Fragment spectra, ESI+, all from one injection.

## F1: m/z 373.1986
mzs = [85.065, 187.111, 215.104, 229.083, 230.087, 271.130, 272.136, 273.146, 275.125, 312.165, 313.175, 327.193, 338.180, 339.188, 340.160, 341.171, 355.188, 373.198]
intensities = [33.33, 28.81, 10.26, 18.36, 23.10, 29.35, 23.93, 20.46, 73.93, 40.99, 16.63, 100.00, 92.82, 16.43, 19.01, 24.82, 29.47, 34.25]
By mass alone: 85.065 C5H9O+. Elutes at 4.0 min.

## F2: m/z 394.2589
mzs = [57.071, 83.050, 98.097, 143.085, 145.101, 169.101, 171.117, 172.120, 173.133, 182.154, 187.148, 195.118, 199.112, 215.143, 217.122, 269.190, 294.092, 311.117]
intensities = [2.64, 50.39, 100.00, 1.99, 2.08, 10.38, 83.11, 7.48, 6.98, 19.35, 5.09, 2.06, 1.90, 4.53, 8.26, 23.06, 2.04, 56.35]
By mass alone: 173.133 C13H17+, 171.117 C13H15+, 169.101 C13H13+, 98.097 C6H12N+, 83.050 C5H7O+. Elutes at 4.0 min.

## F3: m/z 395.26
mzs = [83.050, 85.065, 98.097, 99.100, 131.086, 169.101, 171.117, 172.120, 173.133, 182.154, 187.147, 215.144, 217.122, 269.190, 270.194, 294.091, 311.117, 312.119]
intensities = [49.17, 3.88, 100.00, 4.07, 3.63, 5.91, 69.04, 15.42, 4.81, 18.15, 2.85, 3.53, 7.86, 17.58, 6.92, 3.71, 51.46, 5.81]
By mass alone: 171.117 C13H15+, 169.101 C13H13+, 98.097 C6H12N+, 83.050 C5H7O+. Elutes at 4.0 min.

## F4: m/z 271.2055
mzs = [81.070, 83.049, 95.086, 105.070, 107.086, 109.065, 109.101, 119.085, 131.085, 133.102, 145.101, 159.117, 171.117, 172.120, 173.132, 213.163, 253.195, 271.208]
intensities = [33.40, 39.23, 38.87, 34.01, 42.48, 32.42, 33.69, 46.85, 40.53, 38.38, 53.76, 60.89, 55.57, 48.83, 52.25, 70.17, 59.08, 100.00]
By mass alone: 173.132 C13H17+, 171.117 C13H15+, 159.117 C12H15+, 145.101 C11H13+, 131.085 C10H11+, 119.085 C9H11+, 109.101 C8H13+, 109.065 C7H9O+, 107.086 C8H11+, 105.070 C8H9+, 95.086 C7H11+, 83.049 C5H7O+, 81.070 C6H9+. Elutes at 4.1 min.

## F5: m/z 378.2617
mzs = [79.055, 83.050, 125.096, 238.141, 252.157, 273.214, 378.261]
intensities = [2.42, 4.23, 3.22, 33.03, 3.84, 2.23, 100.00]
By mass alone: 125.096 C8H13O+, 83.050 C5H7O+, 79.055 C6H7+. Elutes at 4.2 min.

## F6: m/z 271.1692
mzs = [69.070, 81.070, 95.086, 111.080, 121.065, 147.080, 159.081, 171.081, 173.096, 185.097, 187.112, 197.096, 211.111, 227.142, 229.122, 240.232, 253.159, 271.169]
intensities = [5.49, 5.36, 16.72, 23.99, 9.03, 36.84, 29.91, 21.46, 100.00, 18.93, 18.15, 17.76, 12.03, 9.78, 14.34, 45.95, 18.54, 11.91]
By mass alone: 121.065 C8H9O+, 111.080 C7H11O+, 95.086 C7H11+, 81.070 C6H9+, 69.070 C5H9+. Elutes at 4.3 min.

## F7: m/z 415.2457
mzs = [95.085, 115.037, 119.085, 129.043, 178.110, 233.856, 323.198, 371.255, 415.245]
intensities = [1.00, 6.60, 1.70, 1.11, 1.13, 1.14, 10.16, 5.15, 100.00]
By mass alone: 119.085 C9H11+, 95.085 C7H11+. Elutes at 4.4 min.

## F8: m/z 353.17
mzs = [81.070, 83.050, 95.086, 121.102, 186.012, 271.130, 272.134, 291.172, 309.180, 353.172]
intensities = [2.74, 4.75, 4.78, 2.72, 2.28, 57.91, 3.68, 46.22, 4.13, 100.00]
By mass alone: 95.086 C7H11+, 83.050 C5H7O+. Elutes at 4.5 min.

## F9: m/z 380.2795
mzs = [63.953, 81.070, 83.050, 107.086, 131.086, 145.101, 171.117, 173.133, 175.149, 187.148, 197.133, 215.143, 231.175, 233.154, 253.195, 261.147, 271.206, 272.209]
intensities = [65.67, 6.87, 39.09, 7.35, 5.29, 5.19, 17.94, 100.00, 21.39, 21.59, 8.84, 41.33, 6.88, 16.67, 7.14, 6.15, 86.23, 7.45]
By mass alone: 173.133 C13H17+, 171.117 C13H15+, 145.101 C11H13+, 131.086 C10H11+, 107.086 C8H11+, 83.050 C5H7O+, 81.070 C6H9+. Elutes at 4.6 min.

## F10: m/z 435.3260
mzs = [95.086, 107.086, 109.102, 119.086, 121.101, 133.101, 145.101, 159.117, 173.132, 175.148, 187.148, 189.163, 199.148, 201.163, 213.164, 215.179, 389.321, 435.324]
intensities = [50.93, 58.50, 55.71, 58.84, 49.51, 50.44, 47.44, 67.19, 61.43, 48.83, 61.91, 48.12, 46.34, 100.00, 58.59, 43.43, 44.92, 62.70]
By mass alone: 159.117 C12H15+, 145.101 C11H13+, 119.086 C9H11+, 109.102 C8H13+, 107.086 C8H11+, 95.086 C7H11+. Elutes at 4.6 min.

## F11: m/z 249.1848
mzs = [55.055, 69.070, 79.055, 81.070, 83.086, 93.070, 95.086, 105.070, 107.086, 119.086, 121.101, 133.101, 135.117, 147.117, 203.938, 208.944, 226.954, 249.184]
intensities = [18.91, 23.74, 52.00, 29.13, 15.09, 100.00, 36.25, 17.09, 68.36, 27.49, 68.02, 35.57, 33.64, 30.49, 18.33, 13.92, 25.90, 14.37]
By mass alone: 119.086 C9H11+, 107.086 C8H11+, 105.070 C8H9+, 95.086 C7H11+, 93.070 C7H9+, 83.086 C6H11+, 81.070 C6H9+, 79.055 C6H7+, 69.070 C5H9+, 55.055 C4H7+. Elutes at 4.6 min.

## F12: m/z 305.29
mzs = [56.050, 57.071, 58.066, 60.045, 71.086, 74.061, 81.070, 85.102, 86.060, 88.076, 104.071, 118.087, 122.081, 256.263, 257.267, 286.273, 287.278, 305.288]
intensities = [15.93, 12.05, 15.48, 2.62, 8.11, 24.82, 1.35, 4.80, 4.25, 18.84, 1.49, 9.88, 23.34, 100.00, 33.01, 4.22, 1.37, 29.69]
By mass alone: 118.087 C5H12NO2+, 88.076 C4H10NO+, 74.061 C3H8NO+, 71.086 C5H11+, 58.066 C3H8N+. Elutes at 4.8 min.

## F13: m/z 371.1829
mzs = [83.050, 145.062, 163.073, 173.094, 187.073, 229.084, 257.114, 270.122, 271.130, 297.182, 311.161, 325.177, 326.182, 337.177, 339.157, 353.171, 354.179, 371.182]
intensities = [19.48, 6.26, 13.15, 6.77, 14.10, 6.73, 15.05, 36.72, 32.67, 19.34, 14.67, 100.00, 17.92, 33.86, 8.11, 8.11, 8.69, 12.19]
By mass alone: 83.050 C5H7O+. Elutes at 4.8 min.

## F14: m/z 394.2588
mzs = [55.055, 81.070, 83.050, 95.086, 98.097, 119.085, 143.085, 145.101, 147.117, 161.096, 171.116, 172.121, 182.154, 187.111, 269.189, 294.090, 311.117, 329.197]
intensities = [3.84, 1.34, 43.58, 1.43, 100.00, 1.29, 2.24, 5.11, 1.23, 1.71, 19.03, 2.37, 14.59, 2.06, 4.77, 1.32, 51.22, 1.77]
By mass alone: 145.101 C11H13+, 98.097 C6H12N+, 83.050 C5H7O+. Elutes at 4.8 min.

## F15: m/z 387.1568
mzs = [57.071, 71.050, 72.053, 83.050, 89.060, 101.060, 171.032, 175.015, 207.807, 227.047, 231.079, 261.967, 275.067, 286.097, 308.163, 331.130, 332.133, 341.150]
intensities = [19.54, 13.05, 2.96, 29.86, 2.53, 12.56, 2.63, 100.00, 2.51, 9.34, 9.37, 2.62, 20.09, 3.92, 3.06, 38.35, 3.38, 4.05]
By mass alone: 101.060 C5H9O2+, 83.050 C5H7O+, 71.050 C4H7O+. Elutes at 4.8 min.

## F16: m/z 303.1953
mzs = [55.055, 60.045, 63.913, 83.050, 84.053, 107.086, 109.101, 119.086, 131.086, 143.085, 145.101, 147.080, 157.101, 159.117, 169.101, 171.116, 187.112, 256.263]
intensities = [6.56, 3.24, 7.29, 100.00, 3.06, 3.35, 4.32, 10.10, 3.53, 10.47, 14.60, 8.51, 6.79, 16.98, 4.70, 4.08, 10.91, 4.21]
By mass alone: 159.117 C12H15+, 157.101 C12H13+, 147.080 C10H11O+, 145.101 C11H13+, 143.085 C11H11+, 119.086 C9H11+, 83.050 C5H7O+. Elutes at 4.8 min.

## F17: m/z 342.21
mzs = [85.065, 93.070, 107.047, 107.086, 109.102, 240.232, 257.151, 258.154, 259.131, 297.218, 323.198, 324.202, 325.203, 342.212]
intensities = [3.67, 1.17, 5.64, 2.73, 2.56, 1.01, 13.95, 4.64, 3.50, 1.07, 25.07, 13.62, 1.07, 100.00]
By mass alone: 109.102 C8H13+, 107.086 C8H11+, 85.065 C5H9O+. Elutes at 4.9 min.

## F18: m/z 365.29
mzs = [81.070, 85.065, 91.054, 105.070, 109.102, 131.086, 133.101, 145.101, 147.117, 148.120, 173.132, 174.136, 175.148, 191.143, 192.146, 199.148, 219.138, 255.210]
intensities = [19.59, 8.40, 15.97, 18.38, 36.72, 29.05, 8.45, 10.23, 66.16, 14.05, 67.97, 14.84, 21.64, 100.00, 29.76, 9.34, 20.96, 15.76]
By mass alone: 145.101 C11H13+, 131.086 C10H11+, 109.102 C8H13+, 105.070 C8H9+, 91.054 C7H7+, 85.065 C5H9O+, 81.070 C6H9+. Commonly read as 91.054 (benzyl or tropylium), though other structures fit. Elutes at 4.9 min.

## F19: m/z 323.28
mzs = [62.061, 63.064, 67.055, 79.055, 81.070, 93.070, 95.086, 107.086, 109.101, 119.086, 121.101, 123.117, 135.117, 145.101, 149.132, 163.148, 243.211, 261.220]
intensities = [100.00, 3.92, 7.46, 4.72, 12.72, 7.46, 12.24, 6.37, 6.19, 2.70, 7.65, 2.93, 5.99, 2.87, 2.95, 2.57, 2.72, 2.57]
By mass alone: 109.101 C8H13+, 107.086 C8H11+, 95.086 C7H11+, 93.070 C7H9+, 81.070 C6H9+, 67.055 C5H7+, 62.061 C2H8NO+. Elutes at 4.9 min.

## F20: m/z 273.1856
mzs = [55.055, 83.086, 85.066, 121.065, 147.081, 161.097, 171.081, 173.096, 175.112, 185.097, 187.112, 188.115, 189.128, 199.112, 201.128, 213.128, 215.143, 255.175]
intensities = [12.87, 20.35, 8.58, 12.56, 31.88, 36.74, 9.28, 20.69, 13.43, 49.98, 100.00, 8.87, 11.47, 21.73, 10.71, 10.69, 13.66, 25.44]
By mass alone: 121.065 C8H9O+, 85.066 C5H9O+, 83.086 C6H11+. Elutes at 5.0 min.

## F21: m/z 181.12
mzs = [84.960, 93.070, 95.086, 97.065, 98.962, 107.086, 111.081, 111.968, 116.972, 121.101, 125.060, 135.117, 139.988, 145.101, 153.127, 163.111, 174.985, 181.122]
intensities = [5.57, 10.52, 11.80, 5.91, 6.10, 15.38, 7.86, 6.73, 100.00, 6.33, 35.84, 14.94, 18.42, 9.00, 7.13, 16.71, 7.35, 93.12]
By mass alone: 111.081 C7H11O+, 107.086 C8H11+. Elutes at 5.2 min.

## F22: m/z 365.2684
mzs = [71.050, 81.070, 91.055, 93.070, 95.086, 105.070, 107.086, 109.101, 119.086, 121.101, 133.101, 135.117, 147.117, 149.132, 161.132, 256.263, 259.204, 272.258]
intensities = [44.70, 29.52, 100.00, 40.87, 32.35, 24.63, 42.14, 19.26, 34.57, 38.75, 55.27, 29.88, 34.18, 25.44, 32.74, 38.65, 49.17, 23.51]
By mass alone: 149.132 C11H17+, 119.086 C9H11+, 109.101 C8H13+, 107.086 C8H11+, 105.070 C8H9+, 95.086 C7H11+, 93.070 C7H9+, 91.055 C7H7+, 81.070 C6H9+, 71.050 C4H7O+. Commonly read as 91.055 (benzyl or tropylium), though other structures fit. Elutes at 5.2 min.

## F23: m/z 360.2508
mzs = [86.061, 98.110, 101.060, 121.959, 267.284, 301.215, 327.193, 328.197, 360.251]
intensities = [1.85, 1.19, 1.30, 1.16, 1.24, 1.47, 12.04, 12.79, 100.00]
By mass alone: 101.060 C5H9O2+, 86.061 C4H8NO+. Elutes at 5.2 min.

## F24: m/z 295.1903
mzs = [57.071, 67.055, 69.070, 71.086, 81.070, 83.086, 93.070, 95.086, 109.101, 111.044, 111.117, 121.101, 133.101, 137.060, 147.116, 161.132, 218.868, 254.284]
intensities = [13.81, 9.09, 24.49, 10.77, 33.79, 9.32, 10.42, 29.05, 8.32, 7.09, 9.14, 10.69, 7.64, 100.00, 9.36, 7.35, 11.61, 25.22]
By mass alone: 111.117 C8H15+, 111.044 C6H7O2+, 109.101 C8H13+, 95.086 C7H11+, 93.070 C7H9+, 83.086 C6H11+, 81.070 C6H9+, 71.086 C5H11+, 69.070 C5H9+, 67.055 C5H7+. Elutes at 5.2 min.

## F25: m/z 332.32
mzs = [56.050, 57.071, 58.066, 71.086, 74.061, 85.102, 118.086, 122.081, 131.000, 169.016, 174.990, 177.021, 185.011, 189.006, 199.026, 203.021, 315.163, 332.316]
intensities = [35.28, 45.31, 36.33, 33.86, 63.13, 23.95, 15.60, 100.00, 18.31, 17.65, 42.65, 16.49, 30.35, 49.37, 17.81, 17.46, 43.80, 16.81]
By mass alone: 122.081 C4H12NO3+, 118.086 C5H12NO2+, 85.102 C6H13+, 74.061 C3H8NO+, 71.086 C5H11+. Elutes at 5.3 min.

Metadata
Species: Euphorbiaceae
MS platform: Q-Exactive Plus
Preparation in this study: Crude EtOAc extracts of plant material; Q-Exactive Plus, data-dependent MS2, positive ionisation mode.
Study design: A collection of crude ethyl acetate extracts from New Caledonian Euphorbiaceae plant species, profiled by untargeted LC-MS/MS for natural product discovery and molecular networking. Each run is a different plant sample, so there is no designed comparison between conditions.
Extract: ethyl acetate
Material: plant crude extract
Setting: New Caledonia
Method: Q-Exactive Plus, ddMS2, positive mode
Project: New Caledonian Euphorbiaceae part1
Tags: euphorbiaceae, new-caledonia
